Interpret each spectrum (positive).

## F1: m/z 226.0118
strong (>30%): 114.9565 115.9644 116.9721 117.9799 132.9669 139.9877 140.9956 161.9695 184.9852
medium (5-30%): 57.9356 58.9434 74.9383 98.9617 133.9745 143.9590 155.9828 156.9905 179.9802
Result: Likely inorganic or metal-containing ion. Confidence 0.80. Elutes at 13.1 min.

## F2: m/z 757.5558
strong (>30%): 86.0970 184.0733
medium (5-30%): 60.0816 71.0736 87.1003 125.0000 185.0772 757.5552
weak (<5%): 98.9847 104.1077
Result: Lipid PC 34:3 (C42H78NO8P, [M+H]+); chains and positions are not fixed. What was isolated is the M+1 isotope of that ion. Confidence 0.92. Elutes at 13.1 min.

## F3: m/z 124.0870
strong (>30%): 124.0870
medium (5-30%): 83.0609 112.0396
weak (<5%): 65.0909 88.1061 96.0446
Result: Tentative composition C6H10N3+. Elutes at 13.2 min.

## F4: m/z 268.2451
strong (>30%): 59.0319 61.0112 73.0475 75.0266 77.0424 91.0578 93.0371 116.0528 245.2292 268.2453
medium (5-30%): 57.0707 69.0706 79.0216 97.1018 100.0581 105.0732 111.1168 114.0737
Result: No annotation. Elutes at 13.1 min.

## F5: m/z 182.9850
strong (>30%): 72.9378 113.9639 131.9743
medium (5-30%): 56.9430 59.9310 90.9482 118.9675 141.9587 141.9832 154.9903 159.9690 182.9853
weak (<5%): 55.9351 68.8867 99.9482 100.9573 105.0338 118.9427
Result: Likely inorganic or metal-containing ion. Confidence 0.80. Elutes at 13.1 min.

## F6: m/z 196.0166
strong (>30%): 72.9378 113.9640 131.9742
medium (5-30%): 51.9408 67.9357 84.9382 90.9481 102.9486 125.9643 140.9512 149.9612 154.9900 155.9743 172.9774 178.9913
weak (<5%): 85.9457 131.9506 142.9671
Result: Likely inorganic or metal-containing ion. Confidence 0.80. Elutes at 13.1 min.

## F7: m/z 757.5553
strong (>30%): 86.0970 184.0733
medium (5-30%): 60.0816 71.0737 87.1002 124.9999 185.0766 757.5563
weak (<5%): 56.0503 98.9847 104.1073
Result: Lipid PC 34:3 (C42H78NO8P, [M+H]+); chains and positions are not fixed. What was isolated is the M+1 isotope of that ion. Confidence 0.92. Elutes at 13.2 min.

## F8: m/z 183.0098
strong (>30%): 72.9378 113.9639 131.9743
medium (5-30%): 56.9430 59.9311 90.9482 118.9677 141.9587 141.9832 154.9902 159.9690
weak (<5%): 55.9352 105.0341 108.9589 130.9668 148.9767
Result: Likely inorganic or metal-containing ion. Confidence 0.80. Elutes at 13.1 min.

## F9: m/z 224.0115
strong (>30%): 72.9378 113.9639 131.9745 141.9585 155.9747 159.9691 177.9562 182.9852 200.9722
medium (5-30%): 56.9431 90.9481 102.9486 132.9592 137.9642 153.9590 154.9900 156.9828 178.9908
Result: Likely inorganic or metal-containing ion. Confidence 0.80. Elutes at 13.1 min.

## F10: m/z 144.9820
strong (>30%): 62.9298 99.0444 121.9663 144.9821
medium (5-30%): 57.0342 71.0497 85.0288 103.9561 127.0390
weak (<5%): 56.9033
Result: Likely inorganic or metal-containing ion. A better scan would help confirm this. Confidence 0.78. Elutes at 13.1 min.

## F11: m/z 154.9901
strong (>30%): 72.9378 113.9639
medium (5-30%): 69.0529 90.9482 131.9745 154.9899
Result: Likely inorganic or metal-containing ion. Confidence 0.80. Elutes at 13.1 min.

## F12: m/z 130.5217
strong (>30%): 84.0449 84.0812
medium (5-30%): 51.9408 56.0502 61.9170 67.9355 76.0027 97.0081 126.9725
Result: Likely inorganic or metal-containing ion. A better scan would help confirm this. Confidence 0.78. Elutes at 13.1 min.

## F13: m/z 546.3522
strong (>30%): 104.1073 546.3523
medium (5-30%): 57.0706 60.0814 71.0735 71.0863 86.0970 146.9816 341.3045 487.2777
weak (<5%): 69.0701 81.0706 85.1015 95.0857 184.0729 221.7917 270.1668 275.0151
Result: Likely formula C26H54NO7P ([M+Na]+, ion C26H54NNaO7P+). Confidence 0.97. Elutes at 13.1 min.
Peak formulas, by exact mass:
- 57.0706: C4H9+
- 60.0814: C3H10N+
- 69.0701: C5H9+
- 71.0863: C5H11+
- 86.0970: C5H12N+
- 104.1073: C5H14NO+
- 146.9816: C2H5NaO4P+
- 546.3523: precursor

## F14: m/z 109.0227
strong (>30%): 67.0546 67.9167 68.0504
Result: Likely inorganic or metal-containing ion. A better scan would help confirm this. Confidence 0.78. Elutes at 13.1 min.

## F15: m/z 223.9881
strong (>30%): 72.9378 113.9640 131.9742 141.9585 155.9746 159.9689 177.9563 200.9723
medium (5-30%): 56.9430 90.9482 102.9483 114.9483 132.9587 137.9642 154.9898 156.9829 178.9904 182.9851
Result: Likely inorganic or metal-containing ion. Confidence 0.80. Elutes at 13.1 min.

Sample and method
Sample origin: Mus musculus domesticus
Instrument: Q Exactive
Study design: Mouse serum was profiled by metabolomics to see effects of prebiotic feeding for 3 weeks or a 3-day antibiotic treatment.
Material: serum
Data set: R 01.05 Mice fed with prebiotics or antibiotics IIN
